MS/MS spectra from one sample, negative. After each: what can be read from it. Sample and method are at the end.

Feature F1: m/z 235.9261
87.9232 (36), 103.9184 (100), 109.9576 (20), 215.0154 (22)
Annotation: Likely inorganic or metal-containing ion. Estimated probability 0.65. Retention time: 1292 s. Energy setting: 25.

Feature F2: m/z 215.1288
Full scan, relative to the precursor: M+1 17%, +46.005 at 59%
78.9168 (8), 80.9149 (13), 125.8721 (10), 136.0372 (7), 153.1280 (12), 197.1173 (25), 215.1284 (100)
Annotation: Likely formula C11H20O4 ([M-H]-, ion C11H19O4-). Retention time: 1291 s. Energy setting: 25.

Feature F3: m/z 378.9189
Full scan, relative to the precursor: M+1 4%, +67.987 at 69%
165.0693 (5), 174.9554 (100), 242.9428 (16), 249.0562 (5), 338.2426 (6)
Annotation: Likely inorganic or metal-containing ion. Estimated probability 0.65. Retention time: 1290 s. Energy setting: 25.

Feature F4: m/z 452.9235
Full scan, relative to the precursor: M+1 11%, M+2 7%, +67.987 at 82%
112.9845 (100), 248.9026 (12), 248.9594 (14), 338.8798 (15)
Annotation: Likely inorganic or metal-containing ion. Estimated probability 0.80. Retention time: 1289 s. Energy setting: 25.

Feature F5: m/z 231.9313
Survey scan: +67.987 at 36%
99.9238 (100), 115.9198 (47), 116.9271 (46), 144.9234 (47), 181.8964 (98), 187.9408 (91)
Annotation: Likely inorganic or metal-containing ion. Estimated probability 0.80. Retention time: 1289 s. Energy setting: 25.

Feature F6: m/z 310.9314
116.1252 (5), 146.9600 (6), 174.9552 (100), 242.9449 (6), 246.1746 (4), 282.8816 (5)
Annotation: Likely inorganic or metal-containing ion. Estimated probability 0.80. The spectrum may be mixed. Retention time: 1293 s. Energy setting: 25.

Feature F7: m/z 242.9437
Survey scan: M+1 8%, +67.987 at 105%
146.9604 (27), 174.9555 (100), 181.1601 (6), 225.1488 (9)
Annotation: Likely inorganic or metal-containing ion. This scan alone may not settle the call. Estimated probability 0.78. Retention time: 1293 s. Energy setting: 25.

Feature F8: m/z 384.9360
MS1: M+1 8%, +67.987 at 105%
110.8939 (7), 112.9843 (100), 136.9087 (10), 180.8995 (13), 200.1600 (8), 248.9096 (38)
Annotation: Probably not a sample metabolite as such: salt cluster ion, C6O6F9Na2-. Estimated probability 0.94. Retention time: 1292 s. Energy setting: 25.

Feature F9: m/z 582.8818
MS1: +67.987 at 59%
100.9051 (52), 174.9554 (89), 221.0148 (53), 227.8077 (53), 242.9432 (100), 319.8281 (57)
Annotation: Likely inorganic or metal-containing ion. Estimated probability 0.65. Retention time: 1293 s. Energy setting: 25.

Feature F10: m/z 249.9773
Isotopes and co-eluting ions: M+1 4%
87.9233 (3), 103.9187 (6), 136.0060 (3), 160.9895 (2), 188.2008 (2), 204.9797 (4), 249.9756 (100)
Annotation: Likely inorganic or metal-containing ion. Estimated probability 0.80. Retention time: 1291 s. Energy setting: 25.

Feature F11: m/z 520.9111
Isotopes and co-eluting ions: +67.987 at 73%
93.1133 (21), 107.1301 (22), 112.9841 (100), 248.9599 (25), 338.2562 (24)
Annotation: Likely inorganic or metal-containing ion. This scan alone may not settle the call. Estimated probability 0.78. Retention time: 1292 s. Energy setting: 25.

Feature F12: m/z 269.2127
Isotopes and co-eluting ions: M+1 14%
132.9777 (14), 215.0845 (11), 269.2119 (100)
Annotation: The ion is C16H29O3-. This scan alone may not settle the call. Retention time: 1294 s. Energy setting: 25.

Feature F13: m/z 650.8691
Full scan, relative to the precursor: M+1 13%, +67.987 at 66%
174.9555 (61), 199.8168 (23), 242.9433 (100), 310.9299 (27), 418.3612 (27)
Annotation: Likely inorganic or metal-containing ion. Estimated probability 0.65. Retention time: 1293 s. Energy setting: 25.

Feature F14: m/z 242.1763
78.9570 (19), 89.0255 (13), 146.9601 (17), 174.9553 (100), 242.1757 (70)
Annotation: Best ion formula, uncertain: C13H24NO3-. This scan alone may not settle the call. Much of the strong signal is not assigned to this ion. Retention time: 1290 s. Energy setting: 25.

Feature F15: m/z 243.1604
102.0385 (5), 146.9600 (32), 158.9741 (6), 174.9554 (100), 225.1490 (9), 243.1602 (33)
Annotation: Best ion formula, uncertain: C13H23O4-. Much of the strong signal is not assigned to this ion. The spectrum may be mixed. Retention time: 1292 s. Energy setting: 25.

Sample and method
Sample origin: Homo sapiens
MS platform: Thermo Q Exactive Orbitrap
Material: renal cancer cells
Method: negative ion mode
Genotype: STBD1 knockdown (shSTBD1)
Extract: methanol-chloroform lipid extraction
Medium: DMEM with 10% fetal bovine serum
Strain: RCC4
Data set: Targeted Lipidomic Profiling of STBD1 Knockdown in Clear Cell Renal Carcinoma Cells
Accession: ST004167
